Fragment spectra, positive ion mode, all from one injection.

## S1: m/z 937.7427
S [over 30%]: 67.053 69.069 [C5H9+] 81.069 [C6H9+] 83.084 [C6H11+] 95.085 [C7H11+] | M [5 to 30%]: 55.054 [C4H7+] 57.067 71.084 93.068 97.099 [C7H13+] 109.104 121.100 [C9H13+] 122.102 123.116 133.099 321.241 639.481 657.491
Best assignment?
Best ion formula, uncertain: C57H102NaO8+. Retention 3.2 min.

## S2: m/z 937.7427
S [over 30%]: 55.054 [C4H7+] 57.069 [C4H9+] 67.054 [C5H7+] 69.070 [C5H9+] 79.055 [C6H7+] 81.070 [C6H9+] 83.085 [C6H11+] 95.085 [C7H11+] 97.100 [C7H13+] 109.100 135.112 147.116 [C11H15+] | M [5 to 30%]: 93.071 [C7H9+] 105.069 [C8H9+] 107.085 [C8H11+] 123.113 123.123 321.236 [C18H34NaO3+]
Best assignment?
Best ion formula, uncertain: C57H102NaO8+. Retention 3.3 min.

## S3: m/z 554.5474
S [over 30%]: 57.069 [C4H9+] 70.065 88.074 | M [5 to 30%]: 55.053 [C4H7+] 58.072 60.045 71.085 [C5H11+] 81.070 [C6H9+] 102.089 106.086 | W [up to 5%]: 67.055 69.066 71.067 73.026 83.081 85.100 [C6H13+] 283.252
Which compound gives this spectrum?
Best ion formula, uncertain: C35H72NO3+. Retention 3.4 min.

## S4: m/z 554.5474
S [over 30%]: 57.069 [C4H9+] 70.064 71.085 [C5H11+] 88.075 | M [5 to 30%]: 55.054 [C4H7+] 67.054 [C5H7+] 69.068 [C5H9+] 81.070 [C6H9+] 83.084 [C6H11+] 85.102 [C6H13+] | W [up to 5%]: 58.072 89.082 95.084 102.089 106.085 141.911 152.008
Annotation?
Best ion formula, uncertain: C35H72NO3+. Retention 3.2 min.

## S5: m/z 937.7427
S [over 30%]: 55.054 [C4H7+] 67.053 69.069 [C5H9+] 81.069 [C6H9+] 83.085 [C6H11+] 93.069 95.084 109.099 119.084 133.103 321.233 639.478 | M [5 to 30%]: 56.057 57.069 [C4H9+] 79.053 105.072 135.113 657.493
Which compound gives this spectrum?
Best ion formula, uncertain: C57H102NaO8+. Retention 3.2 min.

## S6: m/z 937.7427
S [over 30%]: 55.054 [C4H7+] 57.069 [C4H9+] 67.053 69.069 [C5H9+] 81.068 83.083 93.068 95.087 [C7H11+] 109.100 [C8H13+] 321.233 | M [5 to 30%]: 97.063 97.102 [C7H13+] 121.100 [C9H13+] 136.119 147.116 [C11H15+] 163.146 639.481 640.479
What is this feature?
Best ion formula, uncertain: C57H102NaO8+. Retention 3.2 min.

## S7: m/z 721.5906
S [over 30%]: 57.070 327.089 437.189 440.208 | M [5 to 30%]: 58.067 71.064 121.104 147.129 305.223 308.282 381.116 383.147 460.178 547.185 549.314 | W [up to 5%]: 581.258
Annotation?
By mass alone: 58.067 C3H8N+, 57.070 C4H9+. Retention 3.4 min.

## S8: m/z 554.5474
S [over 30%]: 57.069 [C4H9+] 70.064 88.074 | M [5 to 30%]: 55.053 [C4H7+] 67.053 [C5H7+] 69.067 71.084 [C5H11+] 85.100 [C6H13+] 93.072 95.084 [C7H11+] 102.091 106.088 | W [up to 5%]: 72.090 73.026 89.078 167.066 311.297
Which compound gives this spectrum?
Best ion formula, uncertain: C35H72NO3+. Retention 3.2 min.

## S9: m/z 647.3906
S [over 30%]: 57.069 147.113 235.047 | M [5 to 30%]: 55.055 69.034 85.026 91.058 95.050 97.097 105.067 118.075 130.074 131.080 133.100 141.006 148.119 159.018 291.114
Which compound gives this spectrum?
By mass alone: 131.080 C5H11N2O2+, 57.069 C4H9+, 55.055 C4H7+. Retention 3.2 min.

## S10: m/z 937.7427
S [over 30%]: 55.054 [C4H7+] 67.053 69.069 [C5H9+] 81.068 95.084 | M [5 to 30%]: 57.070 [C4H9+] 71.048 [C4H7O+] 83.085 [C6H11+] 91.056 93.068 97.100 [C7H13+] 109.101 [C8H13+] 121.096 123.116 133.097 147.112 321.235 639.485 [C37H67O8+]
Identity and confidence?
Best ion formula, uncertain: C57H102NaO8+. Retention 3.3 min.

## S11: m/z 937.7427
S [over 30%]: 55.053 [C4H7+] 57.070 [C4H9+] 67.054 [C5H7+] 69.068 [C5H9+] 81.068 83.084 [C6H11+] 95.085 [C7H11+] 97.100 [C7H13+] 107.083 | M [5 to 30%]: 70.073 109.098 121.099 123.113 133.102 [C10H13+] 135.114 321.234 322.240 657.494
Which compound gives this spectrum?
Best ion formula, uncertain: C57H102NaO8+. This ion alone may not settle the call. Retention 3.3 min.

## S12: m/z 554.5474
S [over 30%]: 57.069 [C4H9+] | M [5 to 30%]: 55.053 [C4H7+] 68.057 69.069 [C5H9+] 70.063 71.086 [C5H11+] 85.098 88.076 102.092 | W [up to 5%]: 60.042 73.026 85.063 211.089 216.082 273.142 311.288 327.162 389.212
Identity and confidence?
Best ion formula, uncertain: C35H72NO3+. Retention 3.3 min.

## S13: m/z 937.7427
S [over 30%]: 55.053 [C4H7+] 57.069 [C4H9+] 67.054 [C5H7+] 69.069 [C5H9+] 81.068 83.085 [C6H11+] 93.069 95.086 [C7H11+] 109.101 [C8H13+] 123.116 [C9H15+] 640.498 | M [5 to 30%]: 71.049 [C4H7O+] 107.082 161.128 321.238 [C18H34NaO3+] 337.263 639.489 [C39H68NaO5+] 657.489
What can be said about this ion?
Best ion formula, uncertain: C57H102NaO8+. Retention 3.2 min.

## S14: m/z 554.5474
S [over 30%]: 57.069 [C4H9+] 70.064 71.085 [C5H11+] 88.075 | M [5 to 30%]: 58.072 67.053 [C5H7+] 69.070 [C5H9+] 73.030 81.067 85.100 [C6H13+] 87.041 89.078 95.084 [C7H11+] 102.090 106.086 | W [up to 5%]: 55.055 [C4H7+] 86.108 498.306
Annotation?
Best ion formula, uncertain: C35H72NO3+. Retention 3.4 min.

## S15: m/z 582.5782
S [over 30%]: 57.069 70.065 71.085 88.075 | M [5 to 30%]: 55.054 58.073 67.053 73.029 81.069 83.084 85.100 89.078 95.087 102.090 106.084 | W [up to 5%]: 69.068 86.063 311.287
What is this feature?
Candidate ion formulas, none certain: C37H76NO3+ 0.77. The first would be C37H75NO3 as [M+H]+. Under C37H76NO3+: fragment formulas: 106.084 C4H12NO2+, 102.090 C5H12NO+, 88.075 C4H10NO+, 85.100 C6H13+, 83.084 C6H11+, 81.069 C6H9+, 73.029 C3H5O2+, 71.085 C5H11+, 70.065 C4H8N+, 69.068 C5H9+, 67.053 C5H7+, 57.069 C4H9+, 55.054 C4H7+. Retention 3.4 min.

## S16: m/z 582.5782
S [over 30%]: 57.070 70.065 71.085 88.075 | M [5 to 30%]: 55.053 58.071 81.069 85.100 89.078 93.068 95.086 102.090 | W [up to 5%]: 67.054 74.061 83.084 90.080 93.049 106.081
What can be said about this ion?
Candidate ion formulas, none certain: C37H76NO3+ 0.77. The first would be C37H75NO3 as [M+H]+. Under C37H76NO3+: fragments: 102.090 C5H12NO+, 95.086 C7H11+, 88.075 C4H10NO+, 85.100 C6H13+, 83.084 C6H11+, 81.069 C6H9+, 74.061 C3H8NO+, 71.085 C5H11+, 70.065 C4H8N+, 67.054 C5H7+, 57.070 C4H9+, 55.053 C4H7+. Retention 3.4 min.

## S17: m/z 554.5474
S [over 30%]: 57.069 [C4H9+] 70.065 88.075 | M [5 to 30%]: 55.053 [C4H7+] 67.054 [C5H7+] 71.062 71.086 [C5H11+] 81.070 [C6H9+] 85.101 [C6H13+] 95.084 [C7H11+] 102.091 283.254 | W [up to 5%]: 72.079 73.026 89.076 106.086 311.286 389.873
Identity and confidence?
Best ion formula, uncertain: C35H72NO3+. Retention 3.2 min.

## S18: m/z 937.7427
S [over 30%]: 67.055 [C5H7+] 69.069 [C5H9+] 81.070 [C6H9+] 83.085 [C6H11+] 95.085 [C7H11+] | M [5 to 30%]: 55.054 [C4H7+] 70.073 85.098 91.054 [C7H7+] 97.100 [C7H13+] 109.099 120.092 122.033 147.114 163.143 321.236 [C18H34NaO3+] 639.492 658.493
Identity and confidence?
Best ion formula, uncertain: C57H102NaO8+. Retention 3.3 min.

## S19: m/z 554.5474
S [over 30%]: 57.069 [C4H9+] 70.064 88.075 | M [5 to 30%]: 55.053 [C4H7+] 56.048 58.071 69.069 [C5H9+] 71.085 [C5H11+] 81.068 [C6H9+] 85.102 [C6H13+] 102.092 106.086 | W [up to 5%]: 67.052 72.085 95.081 97.098 208.090
Annotation?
Best ion formula, uncertain: C35H72NO3+. Retention 3.4 min.

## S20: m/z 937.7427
S [over 30%]: 55.054 [C4H7+] 67.053 69.070 [C5H9+] 81.069 83.086 [C6H11+] 93.070 [C7H9+] 95.085 [C7H11+] 97.101 [C7H13+] 105.066 109.099 321.233 639.492 | M [5 to 30%]: 56.056 79.053 107.084 133.099 135.114 657.491
Annotation?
Best ion formula, uncertain: C57H102NaO8+. Retention 3.3 min.

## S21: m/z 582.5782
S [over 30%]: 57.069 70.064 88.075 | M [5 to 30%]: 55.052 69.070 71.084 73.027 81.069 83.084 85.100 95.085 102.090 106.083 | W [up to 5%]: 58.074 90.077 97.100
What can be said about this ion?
Candidate ion formulas, none certain: C37H76NO3+ 0.73. The first would be C37H75NO3 as [M+H]+. Under C37H76NO3+: peaks explained: 102.090 C5H12NO+, 97.100 C7H13+, 95.085 C7H11+, 88.075 C4H10NO+, 85.100 C6H13+, 83.084 C6H11+, 81.069 C6H9+, 73.027 C3H5O2+, 71.084 C5H11+, 70.064 C4H8N+, 69.070 C5H9+, 57.069 C4H9+, 55.052 C4H7+. Retention 3.5 min.

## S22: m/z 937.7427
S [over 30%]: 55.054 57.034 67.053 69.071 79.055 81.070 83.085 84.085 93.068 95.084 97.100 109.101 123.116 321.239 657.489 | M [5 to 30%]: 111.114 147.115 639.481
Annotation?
By mass alone: 97.100 C7H13+, 83.085 C6H11+, 79.055 C6H7+, 69.071 C5H9+, 57.034 C3H5O+, 55.054 C4H7+. Retention 3.3 min.

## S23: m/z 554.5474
S [over 30%]: 57.070 [C4H9+] 70.065 71.084 [C5H11+] 88.075 | M [5 to 30%]: 55.054 [C4H7+] 57.031 58.071 69.067 81.069 [C6H9+] 85.100 [C6H13+] 95.081 102.090 106.082 | W [up to 5%]: 72.093 77.036 83.078 86.102 89.076
Annotation?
Best ion formula, uncertain: C35H72NO3+. Retention 3.2 min.

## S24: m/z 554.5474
S [over 30%]: 57.069 [C4H9+] 70.064 71.085 [C5H11+] 88.075 | M [5 to 30%]: 55.053 [C4H7+] 58.064 58.072 69.069 [C5H9+] 83.082 85.098 102.088 | W [up to 5%]: 67.052 72.085 81.070 89.080
Best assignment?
Best ion formula, uncertain: C35H72NO3+. Retention 3.2 min.

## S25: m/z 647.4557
S [over 30%]: 57.069 [C4H9+] 147.116 [C11H15+] 235.049 [C12H12O3P+] | M [5 to 30%]: 159.019 [C6H8O3P+] | W [up to 5%]: 58.071 91.052 92.054 95.048 119.083 132.089 236.049 291.110
Best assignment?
[M+H]+ of C42H63O3P; best candidate, uncertain: Irgafos 168, CC(C)(C)c1ccc(OP(Oc2ccc(C(C)(C)C)cc2C(C)(C)C)Oc2ccc(C(C)(C)C)cc2C(C)(C)C)c(C(C)(C)C)c1. Class: Benzene and substituted derivatives. Retention 3.2 min.
Structure candidates for C42H63O3P [M+H]+, most likely first: 0.54 Irgafos 168, CC(C)(C)c1ccc(OP(Oc2ccc(C(C)(C)C)cc2C(C)(C)C)Oc2ccc(C(C)(C)C)cc2C(C)(C)C)c(C(C)(C)C)c1; 0.46 not listed

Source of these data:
Organism: Antarctic bacteria
MS platform: Agilent QTOF
This injection: medium: ISP4; treatment: lipopolysaccharide (LPS)
Title: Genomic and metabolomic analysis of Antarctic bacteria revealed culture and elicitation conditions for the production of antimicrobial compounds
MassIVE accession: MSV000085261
